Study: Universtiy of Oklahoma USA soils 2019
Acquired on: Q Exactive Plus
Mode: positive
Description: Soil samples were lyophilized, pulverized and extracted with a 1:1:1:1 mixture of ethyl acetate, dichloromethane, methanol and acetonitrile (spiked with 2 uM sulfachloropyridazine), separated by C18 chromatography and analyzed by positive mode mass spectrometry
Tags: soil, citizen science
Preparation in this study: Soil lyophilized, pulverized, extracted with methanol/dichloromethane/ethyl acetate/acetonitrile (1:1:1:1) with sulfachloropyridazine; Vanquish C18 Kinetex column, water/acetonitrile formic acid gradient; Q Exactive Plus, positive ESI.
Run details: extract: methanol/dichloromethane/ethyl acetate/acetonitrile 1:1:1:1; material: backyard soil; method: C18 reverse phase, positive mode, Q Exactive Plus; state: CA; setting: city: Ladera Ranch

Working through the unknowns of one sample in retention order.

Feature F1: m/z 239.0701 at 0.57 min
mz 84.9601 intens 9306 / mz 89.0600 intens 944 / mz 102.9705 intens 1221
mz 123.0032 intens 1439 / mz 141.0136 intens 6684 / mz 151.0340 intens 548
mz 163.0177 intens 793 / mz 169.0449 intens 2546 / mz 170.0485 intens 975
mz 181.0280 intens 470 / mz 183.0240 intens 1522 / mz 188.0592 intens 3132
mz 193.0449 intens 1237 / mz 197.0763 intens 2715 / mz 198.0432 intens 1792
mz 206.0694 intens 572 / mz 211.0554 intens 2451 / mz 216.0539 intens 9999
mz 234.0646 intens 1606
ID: Probably not a sample metabolite as such: calcium adduct ion, CaC9H15N2O3+. Estimated probability 0.62.

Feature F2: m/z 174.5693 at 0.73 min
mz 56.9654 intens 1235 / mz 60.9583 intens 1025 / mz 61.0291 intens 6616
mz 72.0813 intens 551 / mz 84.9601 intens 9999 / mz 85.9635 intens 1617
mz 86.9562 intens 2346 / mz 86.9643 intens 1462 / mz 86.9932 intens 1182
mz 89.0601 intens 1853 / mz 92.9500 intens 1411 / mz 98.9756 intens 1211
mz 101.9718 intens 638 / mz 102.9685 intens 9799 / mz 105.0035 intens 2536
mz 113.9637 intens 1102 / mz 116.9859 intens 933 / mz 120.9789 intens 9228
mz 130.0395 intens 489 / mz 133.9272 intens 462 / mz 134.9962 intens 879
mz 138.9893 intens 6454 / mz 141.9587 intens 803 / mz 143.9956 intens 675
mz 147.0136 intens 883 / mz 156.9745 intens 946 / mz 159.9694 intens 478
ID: Reads as inorganic or metal-containing ion. Estimated probability 0.80.

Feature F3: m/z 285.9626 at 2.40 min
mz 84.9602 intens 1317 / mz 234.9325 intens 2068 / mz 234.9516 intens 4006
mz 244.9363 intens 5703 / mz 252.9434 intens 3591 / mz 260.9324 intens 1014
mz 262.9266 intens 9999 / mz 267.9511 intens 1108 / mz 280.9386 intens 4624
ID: Reads as inorganic or metal-containing ion. Estimated probability 0.80.

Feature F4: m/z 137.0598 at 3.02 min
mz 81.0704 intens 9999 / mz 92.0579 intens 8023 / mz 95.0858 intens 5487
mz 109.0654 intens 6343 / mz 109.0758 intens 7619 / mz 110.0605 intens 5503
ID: Ion C8H9O2+, likely [M+H]+ of C8H8O2; structure open.

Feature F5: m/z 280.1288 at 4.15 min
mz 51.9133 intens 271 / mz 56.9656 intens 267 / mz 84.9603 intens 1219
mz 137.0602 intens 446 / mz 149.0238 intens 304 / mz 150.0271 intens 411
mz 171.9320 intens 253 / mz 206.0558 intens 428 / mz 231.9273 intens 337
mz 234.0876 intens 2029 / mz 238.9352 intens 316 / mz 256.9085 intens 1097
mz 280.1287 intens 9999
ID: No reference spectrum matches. Formula: undetermined. Mass differences fit C2H6O to 234.0876. Small ions: 137.0602 C8H9O2+.

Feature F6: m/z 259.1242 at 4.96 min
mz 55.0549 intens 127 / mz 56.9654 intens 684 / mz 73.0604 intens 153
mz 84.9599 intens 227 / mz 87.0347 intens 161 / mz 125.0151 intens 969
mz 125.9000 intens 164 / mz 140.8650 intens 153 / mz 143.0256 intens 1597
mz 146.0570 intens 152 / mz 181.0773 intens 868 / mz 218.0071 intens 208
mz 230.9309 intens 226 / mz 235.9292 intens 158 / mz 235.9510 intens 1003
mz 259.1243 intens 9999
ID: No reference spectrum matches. Formula: undetermined. Mass differences fit C6H6 to 181.0773. Small ions: 55.0549 C4H7+.

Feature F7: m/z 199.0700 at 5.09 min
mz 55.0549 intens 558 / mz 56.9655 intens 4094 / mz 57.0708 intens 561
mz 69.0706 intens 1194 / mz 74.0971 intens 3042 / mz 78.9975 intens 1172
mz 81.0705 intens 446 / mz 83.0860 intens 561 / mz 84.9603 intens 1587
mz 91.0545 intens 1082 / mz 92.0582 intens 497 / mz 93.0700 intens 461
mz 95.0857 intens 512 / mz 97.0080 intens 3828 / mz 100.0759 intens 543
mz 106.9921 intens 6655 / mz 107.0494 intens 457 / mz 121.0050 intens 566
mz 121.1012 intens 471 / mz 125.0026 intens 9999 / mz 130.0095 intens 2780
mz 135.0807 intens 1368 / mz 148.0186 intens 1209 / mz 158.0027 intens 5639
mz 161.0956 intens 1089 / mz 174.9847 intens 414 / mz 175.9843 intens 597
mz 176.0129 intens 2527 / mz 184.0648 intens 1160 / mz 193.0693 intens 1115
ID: Probably not a sample metabolite as such: calcium adduct ion, CaC8H17NS+. Estimated probability 0.52.

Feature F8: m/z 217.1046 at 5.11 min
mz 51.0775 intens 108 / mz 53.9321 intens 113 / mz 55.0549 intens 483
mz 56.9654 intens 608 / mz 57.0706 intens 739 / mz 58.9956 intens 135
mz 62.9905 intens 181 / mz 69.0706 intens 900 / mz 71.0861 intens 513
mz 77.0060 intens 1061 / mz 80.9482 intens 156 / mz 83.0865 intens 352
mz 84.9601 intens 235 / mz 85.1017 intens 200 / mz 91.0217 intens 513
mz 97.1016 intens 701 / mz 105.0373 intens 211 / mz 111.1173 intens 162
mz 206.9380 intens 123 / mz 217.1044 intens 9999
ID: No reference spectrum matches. Formula: undetermined. Small ions: 85.1017 C6H13+, 71.0861 C5H11+, 57.0706 C4H9+, 55.0549 C4H7+.
